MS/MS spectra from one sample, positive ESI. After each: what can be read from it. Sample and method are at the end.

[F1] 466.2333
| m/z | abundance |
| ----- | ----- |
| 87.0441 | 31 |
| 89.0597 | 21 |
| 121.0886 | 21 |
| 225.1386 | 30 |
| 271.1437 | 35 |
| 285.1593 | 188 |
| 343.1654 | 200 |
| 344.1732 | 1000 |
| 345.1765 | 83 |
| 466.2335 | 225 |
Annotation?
Best ion formula, uncertain: C26H32N3O5+. Another ion of the same compound would help confirm this. RT 3.7 min.

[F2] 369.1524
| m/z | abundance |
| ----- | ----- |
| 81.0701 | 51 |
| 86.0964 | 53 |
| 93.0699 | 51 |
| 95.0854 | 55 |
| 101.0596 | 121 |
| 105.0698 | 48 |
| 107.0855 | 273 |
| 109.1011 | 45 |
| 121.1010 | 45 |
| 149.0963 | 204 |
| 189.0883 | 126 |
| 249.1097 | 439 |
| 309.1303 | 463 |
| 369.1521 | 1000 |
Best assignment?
Losses from the precursor: C6H12O6 to 189.0883. Low-mass fragments fit 149.0963 C10H13O+, 107.0855 C8H11+, 105.0698 C8H9+, 101.0596 C5H9O2+, 95.0854 C7H11+, 93.0699 C7H9+, 86.0964 C5H12N+, 81.0701 C6H9+. RT 4.1 min.

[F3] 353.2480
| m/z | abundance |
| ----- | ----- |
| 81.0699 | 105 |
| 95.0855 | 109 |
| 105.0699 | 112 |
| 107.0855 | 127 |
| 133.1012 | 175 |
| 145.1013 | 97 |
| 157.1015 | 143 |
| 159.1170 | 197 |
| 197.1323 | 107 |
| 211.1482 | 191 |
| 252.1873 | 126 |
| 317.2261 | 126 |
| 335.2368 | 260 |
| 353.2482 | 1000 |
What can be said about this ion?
Losses from the precursor: H2O to 335.2368, 2 H2O to 317.2261. Low-mass fragments fit 159.1170 C12H15+, 157.1015 C12H13+, 145.1013 C11H13+, 107.0855 C8H11+, 105.0699 C8H9+, 95.0855 C7H11+, 81.0699 C6H9+. RT 4.2 min.

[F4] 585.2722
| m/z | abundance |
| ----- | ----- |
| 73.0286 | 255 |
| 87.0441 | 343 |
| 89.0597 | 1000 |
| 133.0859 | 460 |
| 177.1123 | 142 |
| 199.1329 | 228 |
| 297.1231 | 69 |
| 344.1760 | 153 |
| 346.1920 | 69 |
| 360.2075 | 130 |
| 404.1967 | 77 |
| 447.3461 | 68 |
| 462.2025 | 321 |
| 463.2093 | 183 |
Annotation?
Best ion formula, uncertain: C33H37N4O6+. Another ion of the same compound would help confirm this. RT 4.3 min.

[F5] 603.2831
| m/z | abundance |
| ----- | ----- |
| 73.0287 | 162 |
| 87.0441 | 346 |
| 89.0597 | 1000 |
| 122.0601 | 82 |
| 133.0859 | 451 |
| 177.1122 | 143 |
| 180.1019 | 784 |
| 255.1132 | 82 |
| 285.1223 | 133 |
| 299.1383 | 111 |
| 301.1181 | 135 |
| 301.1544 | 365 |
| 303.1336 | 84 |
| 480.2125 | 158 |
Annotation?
Likely formula C33H38N4O7 ([M+H]+, ion C33H39N4O7+). Likely class: Tetrapyrroles and derivatives. RT 4.3 min.

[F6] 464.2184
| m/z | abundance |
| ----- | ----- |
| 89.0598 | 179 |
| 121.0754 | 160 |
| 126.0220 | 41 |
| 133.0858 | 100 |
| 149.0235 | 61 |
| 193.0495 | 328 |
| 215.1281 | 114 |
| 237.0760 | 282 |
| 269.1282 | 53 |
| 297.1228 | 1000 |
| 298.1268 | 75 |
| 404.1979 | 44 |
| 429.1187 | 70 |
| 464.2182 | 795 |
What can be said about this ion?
Low-mass fragments fit 121.0754 C7H9N2+, 89.0598 C4H9O2+. Possible markers: 89.0598 (polyethylene glycol unit). RT 4.3 min.

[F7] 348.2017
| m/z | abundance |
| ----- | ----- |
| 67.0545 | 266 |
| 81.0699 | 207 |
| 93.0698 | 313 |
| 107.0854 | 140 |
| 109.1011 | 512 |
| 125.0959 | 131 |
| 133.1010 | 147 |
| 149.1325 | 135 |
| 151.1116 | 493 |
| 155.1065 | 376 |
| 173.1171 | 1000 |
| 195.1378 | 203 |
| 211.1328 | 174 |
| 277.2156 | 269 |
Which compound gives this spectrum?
Likely formula C16H26O7 ([M+NH4]+, ion C16H30NO7+). RT 4.4 min.

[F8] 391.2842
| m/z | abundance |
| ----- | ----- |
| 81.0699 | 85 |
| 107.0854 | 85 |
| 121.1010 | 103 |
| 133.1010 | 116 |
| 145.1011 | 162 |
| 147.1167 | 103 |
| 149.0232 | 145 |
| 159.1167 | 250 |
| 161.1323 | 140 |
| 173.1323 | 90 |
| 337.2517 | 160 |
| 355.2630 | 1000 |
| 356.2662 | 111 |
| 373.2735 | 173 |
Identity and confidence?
Losses from the precursor: H2O to 373.2735, 2 H2O to 355.2630, 3 H2O to 337.2517. [M+H-H2O]+ of C24H40O5; probably cholic acid, CC(CCC(=O)O)C1CCC2C3C(O)CC4CC(O)CCC4(C)C3CC(O)C12C or a near isomer. Likely class: Steroids and steroid derivatives. RT 4.4 min.
Ranked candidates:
- cholic acid, CC(CCC(=O)O)C1CCC2C3C(O)CC4CC(O)CCC4(C)C3CC(O)C12C as [M+H-H2O]+, p=0.35
- CC(CCC(=O)O)C1CCC2C3CCC4CC(O)CCC4(C)C34OC4CC12C as [M+H]+, p=0.04
- 3beta-Hydroxy-11-oxo-5beta-cholan-24-oic Acid, CC(CCC(=O)O)C1CCC2C3CCC4CC(O)CCC4(C)C3C(=O)CC12C as [M+H]+, p=0.04
- CC(CCC(=O)O)C1CCC2C3C(O)CC4CC(O)CCC4(C)C3C(O)CC12C as [M+H-H2O]+, p=0.04
- 3alpha,12alpha,15alpha-Trihydroxy-5beta-cholan-24-oic Acid, CC(CCC(=O)O)C1CC(O)C2C3CCC4CC(O)CCC4(C)C3CC(O)C12C as [M+H-H2O]+, p=0.04
- other, p=0.49

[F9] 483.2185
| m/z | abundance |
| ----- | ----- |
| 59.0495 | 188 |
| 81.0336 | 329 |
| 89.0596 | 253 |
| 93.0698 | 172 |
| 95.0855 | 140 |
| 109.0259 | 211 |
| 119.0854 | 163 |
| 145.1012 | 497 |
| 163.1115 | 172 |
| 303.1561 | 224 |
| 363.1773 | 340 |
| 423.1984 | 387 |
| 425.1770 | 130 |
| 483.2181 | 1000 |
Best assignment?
Losses from the precursor: C2H4O2 to 423.1984, C6H12O6 to 303.1561. Low-mass fragments fit 163.1115 C11H15O+, 145.1012 C11H13+, 119.0854 C9H11+, 95.0855 C7H11+, 93.0698 C7H9+, 89.0596 C4H9O2+, 81.0336 C5H5O+, 59.0495 C3H7O+. Possible markers: 89.0596 (polyethylene glycol unit). Tentative formulas, best first: C19H35N2O12+ (score 0.41, explains 91%). RT 4.4 min.

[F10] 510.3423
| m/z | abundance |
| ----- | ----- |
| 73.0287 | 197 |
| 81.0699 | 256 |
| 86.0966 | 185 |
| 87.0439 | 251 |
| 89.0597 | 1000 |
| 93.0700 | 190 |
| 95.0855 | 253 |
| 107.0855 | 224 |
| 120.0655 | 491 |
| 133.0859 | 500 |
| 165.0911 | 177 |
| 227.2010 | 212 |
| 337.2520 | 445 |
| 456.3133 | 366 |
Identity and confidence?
Low-mass fragments fit 120.0655 C4H10NO3+, 107.0855 C8H11+, 95.0855 C7H11+, 93.0700 C7H9+, 89.0597 C4H9O2+, 87.0439 C4H7O2+, 81.0699 C6H9+, 73.0287 C3H5O2+. Possible markers: 89.0597 (polyethylene glycol unit). Tentative formulas, best first: C28H48NO7+ (score 0.69, explains 88%). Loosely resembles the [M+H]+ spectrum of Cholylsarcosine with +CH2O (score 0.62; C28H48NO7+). RT 4.5 min.

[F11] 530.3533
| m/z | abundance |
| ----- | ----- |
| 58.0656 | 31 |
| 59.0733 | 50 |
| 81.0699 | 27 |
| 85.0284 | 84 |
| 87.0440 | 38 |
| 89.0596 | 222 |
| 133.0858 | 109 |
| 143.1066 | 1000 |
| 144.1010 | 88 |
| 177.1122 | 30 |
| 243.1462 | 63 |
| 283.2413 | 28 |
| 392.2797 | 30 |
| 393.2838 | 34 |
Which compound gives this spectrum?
[M+NH4]+ of C24H48O11; best candidate, uncertain: CCCCCC(=O)OCCOCCOCCOCCOCCOCCOCCOCCOCCO. RT 4.5 min.
Ranked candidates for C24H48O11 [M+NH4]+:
- CCCCCC(=O)OCCOCCOCCOCCOCCOCCOCCOCCOCCO, p=0.63
- other, p=0.37

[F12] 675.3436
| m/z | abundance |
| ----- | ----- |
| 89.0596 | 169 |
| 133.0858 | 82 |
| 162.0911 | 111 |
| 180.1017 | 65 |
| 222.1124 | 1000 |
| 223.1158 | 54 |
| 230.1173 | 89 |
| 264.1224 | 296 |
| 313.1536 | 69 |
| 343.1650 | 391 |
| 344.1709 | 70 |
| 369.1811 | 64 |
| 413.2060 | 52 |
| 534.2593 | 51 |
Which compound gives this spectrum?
Low-mass fragments fit 89.0596 C4H9O2+. Possible markers: 89.0596 (polyethylene glycol unit). RT 4.5 min.

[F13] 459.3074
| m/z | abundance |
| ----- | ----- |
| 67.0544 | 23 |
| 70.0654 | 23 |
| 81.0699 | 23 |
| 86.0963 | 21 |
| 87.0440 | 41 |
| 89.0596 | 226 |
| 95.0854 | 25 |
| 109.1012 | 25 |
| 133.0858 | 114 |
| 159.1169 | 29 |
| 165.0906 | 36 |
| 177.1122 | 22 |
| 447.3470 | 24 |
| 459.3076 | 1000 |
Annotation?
Likely formula C26H44O5 ([M+Na]+, ion C26H44NaO5+). Another ion of the same compound would help confirm this. RT 4.5 min.

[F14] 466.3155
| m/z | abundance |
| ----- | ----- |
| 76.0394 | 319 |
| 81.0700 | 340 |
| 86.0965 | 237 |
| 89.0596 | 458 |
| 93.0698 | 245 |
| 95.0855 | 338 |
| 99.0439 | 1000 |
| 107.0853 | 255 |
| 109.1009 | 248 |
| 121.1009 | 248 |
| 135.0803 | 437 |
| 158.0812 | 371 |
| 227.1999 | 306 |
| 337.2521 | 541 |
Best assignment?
Likely formula C26H43NO6 ([M+H]+, ion C26H44NO6+). RT 4.5 min.

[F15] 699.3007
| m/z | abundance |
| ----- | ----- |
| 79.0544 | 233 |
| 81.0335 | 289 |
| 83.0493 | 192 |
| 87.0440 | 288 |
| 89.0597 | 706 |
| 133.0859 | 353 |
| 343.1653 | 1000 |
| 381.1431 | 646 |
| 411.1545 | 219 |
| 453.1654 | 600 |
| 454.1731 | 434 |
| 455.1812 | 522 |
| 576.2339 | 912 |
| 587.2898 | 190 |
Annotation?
Low-mass fragments fit 89.0597 C4H9O2+, 87.0440 C4H7O2+, 83.0493 C5H7O+, 81.0335 C5H5O+, 79.0544 C6H7+. Possible markers: 89.0597 (polyethylene glycol unit). RT 4.5 min.

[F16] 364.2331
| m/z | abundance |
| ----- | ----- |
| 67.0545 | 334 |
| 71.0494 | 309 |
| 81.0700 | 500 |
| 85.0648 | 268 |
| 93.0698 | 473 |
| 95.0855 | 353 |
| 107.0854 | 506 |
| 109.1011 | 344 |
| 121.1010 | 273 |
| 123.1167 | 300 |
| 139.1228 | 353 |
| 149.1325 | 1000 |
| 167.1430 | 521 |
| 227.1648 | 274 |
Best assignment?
Best ion formula, uncertain: C17H34NO7+. RT 4.5 min.

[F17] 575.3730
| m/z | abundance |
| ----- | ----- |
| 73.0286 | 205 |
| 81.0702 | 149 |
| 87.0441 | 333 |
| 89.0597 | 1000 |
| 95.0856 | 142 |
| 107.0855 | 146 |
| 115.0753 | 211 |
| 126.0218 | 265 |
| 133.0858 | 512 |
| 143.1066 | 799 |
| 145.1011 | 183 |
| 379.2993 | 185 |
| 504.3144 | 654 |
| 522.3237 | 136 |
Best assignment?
[M+NH4]+ of C29H51NO7S; a weak lead is CC(CCCC(C)C1CCC2C3C(O)CC4CC(O)CCC4(C)C3CC(O)C12C)C(=O)NCCS(=O)(=O)O or something close to it. Likely class: Steroids and steroid derivatives. RT 4.5 min.
Ranked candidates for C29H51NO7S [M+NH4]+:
- CC(CCCC(C)C1CCC2C3C(O)CC4CC(O)CCC4(C)C3CC(O)C12C)C(=O)NCCS(=O)(=O)O, p=0.21
- CC(CCCC(C)C1CCC2C3C(O)CC4CC(O)CC(O)C4(C)C3CCC12C)C(=O)NCCS(=O)(=O)O, p=0.04
- other, p=0.75

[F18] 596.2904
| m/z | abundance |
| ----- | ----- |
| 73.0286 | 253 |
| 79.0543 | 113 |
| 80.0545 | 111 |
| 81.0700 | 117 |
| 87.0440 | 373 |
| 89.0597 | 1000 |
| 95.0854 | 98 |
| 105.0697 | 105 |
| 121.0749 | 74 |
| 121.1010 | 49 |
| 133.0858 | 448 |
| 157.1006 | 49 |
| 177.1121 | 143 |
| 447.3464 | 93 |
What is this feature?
Best ion formula, uncertain: C26H46NO14+. Another ion of the same compound would help confirm this. RT 4.5 min.

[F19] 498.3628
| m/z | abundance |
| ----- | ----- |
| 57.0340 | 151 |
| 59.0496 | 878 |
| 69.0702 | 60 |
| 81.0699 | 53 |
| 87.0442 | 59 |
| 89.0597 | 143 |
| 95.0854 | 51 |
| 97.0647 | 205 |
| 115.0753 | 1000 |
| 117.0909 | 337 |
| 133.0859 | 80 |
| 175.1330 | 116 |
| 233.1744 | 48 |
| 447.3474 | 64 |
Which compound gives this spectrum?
Likely formula C24H48O9 ([M+NH4]+, ion C24H52NO9+). Likely class: Organooxygen compounds. RT 4.6 min.

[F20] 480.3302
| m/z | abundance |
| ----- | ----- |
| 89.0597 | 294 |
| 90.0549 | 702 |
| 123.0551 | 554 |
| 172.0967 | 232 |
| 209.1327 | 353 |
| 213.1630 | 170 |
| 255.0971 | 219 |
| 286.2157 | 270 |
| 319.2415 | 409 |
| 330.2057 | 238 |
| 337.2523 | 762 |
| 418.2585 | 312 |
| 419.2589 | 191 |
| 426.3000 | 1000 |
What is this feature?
Losses from the precursor: 3 H2O to 426.3000. [M+H]+ of C27H45NO6; probably Ala-CA, CC(NC(=O)CCC(C)C1CCC2C3C(O)CC4CC(O)CCC4(C)C3CC(O)C12C)C(=O)O or a near isomer. Likely class: Steroids and steroid derivatives. RT 4.6 min.

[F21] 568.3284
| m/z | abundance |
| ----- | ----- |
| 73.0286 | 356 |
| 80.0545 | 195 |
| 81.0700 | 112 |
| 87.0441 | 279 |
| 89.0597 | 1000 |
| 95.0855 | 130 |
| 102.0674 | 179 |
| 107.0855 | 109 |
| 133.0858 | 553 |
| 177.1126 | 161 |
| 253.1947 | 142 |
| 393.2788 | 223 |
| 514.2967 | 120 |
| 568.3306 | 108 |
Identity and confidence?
Losses from the precursor: 3 H2O to 514.2967. Low-mass fragments fit 107.0855 C8H11+, 95.0855 C7H11+, 89.0597 C4H9O2+, 87.0441 C4H7O2+, 81.0700 C6H9+, 73.0286 C3H5O2+. Possible markers: 89.0597 (polyethylene glycol unit). Tentative formulas, best first: C30H50NO7S+ (score 0.39, explains 91%); C33H46NO7+ (score 0.10, explains 88%). RT 4.7 min.

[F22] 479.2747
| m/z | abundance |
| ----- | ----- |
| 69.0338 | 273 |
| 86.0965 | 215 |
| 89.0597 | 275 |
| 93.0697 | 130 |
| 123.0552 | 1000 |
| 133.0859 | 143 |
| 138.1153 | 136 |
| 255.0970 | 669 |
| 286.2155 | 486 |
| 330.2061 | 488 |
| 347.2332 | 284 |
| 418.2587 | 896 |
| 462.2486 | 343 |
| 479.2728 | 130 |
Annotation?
Losses from the precursor: NH3 to 462.2486, C5H8O4 to 347.2332. Best ion formula, uncertain: C25H39N2O7+. RT 4.7 min.

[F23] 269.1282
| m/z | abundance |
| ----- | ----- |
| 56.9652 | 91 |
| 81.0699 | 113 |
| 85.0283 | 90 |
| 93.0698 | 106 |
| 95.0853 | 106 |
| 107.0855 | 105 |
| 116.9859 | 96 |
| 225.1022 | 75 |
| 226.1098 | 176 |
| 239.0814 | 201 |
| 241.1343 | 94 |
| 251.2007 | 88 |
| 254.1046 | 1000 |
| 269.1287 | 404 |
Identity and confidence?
Likely formula C16H16N2O2 ([M+H]+, ion C16H17N2O2+). RT 4.7 min.

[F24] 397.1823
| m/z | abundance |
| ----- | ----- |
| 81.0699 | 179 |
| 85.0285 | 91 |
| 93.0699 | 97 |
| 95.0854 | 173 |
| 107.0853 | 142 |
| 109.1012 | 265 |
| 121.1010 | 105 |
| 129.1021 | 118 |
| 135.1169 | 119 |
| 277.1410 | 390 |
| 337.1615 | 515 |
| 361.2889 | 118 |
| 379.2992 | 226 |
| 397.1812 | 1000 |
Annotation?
Losses from the precursor: C2H4O2 to 337.1615. Low-mass fragments fit 135.1169 C10H15+, 129.1021 C6H13N2O+, 121.1010 C9H13+, 109.1012 C8H13+, 107.0853 C8H11+, 95.0854 C7H11+, 93.0699 C7H9+, 81.0699 C6H9+. Tentative formulas, best first: C16H25N6O6+ (score 0.15, explains 85%). RT 4.7 min.

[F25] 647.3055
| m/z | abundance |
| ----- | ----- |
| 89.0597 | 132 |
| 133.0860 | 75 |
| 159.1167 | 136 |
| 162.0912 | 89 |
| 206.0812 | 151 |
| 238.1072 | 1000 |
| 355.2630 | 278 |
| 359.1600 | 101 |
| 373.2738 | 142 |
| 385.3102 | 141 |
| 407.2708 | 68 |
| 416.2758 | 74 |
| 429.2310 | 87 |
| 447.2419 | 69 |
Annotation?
Low-mass fragments fit 159.1167 C12H15+, 89.0597 C4H9O2+. RT 4.8 min.

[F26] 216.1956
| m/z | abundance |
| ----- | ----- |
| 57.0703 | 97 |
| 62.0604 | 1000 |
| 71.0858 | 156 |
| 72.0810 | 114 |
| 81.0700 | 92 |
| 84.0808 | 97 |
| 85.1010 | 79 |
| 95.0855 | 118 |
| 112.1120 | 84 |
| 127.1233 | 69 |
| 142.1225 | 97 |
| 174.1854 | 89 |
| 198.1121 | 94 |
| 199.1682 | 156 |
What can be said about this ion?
Losses from the precursor: NH3 to 199.1682. [M+H]+ of C12H25NO2; best candidate, uncertain: NAE 10:0, CCCCCCCCCC(=O)NCCO. Likely class: Organonitrogen compounds. RT 4.8 min.
Ranked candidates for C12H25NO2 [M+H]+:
- NAE 10:0, CCCCCCCCCC(=O)NCCO, p=0.62
- 1-(2-hydroxyethylamino)dec-1-en-2-ol, CCCCCCCCC(O)=CNCCO, p=0.03
- other, p=0.35

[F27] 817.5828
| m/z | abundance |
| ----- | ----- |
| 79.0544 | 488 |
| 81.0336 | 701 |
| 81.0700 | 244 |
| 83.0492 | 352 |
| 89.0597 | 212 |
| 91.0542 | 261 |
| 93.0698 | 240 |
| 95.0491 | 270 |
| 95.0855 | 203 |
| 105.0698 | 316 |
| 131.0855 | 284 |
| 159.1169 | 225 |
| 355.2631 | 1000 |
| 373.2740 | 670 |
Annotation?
Best ion formula, uncertain: C48H81O10+. RT 4.8 min.

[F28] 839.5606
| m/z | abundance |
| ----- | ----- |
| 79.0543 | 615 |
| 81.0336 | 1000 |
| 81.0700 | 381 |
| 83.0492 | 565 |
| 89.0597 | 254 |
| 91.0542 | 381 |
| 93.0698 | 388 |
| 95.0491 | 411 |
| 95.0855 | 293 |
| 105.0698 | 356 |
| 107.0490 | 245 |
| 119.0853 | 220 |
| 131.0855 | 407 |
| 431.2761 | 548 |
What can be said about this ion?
Best ion formula, uncertain: C48H80NaO10+. This scan alone may not settle the call. RT 4.8 min.

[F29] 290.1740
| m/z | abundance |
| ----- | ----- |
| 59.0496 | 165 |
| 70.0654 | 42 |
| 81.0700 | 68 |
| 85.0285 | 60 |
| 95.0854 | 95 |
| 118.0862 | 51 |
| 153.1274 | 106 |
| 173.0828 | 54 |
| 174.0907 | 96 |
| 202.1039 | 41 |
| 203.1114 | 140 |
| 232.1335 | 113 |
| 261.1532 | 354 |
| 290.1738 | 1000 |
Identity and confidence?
Low-mass fragments fit 153.1274 C10H17O+, 118.0862 C5H12NO2+, 95.0854 C7H11+, 85.0285 C4H5O2+, 81.0700 C6H9+, 70.0654 C4H8N+, 59.0496 C3H7O+. RT 4.9 min.

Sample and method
Source: Homo sapiens
Instrument: Q Exactive
Study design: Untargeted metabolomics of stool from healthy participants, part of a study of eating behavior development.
Clinical group: healthy
Extract: ethanol-water (9:1)
Material: stool
Method: C18 RP-UHPLC, Q Exactive, positive mode
Data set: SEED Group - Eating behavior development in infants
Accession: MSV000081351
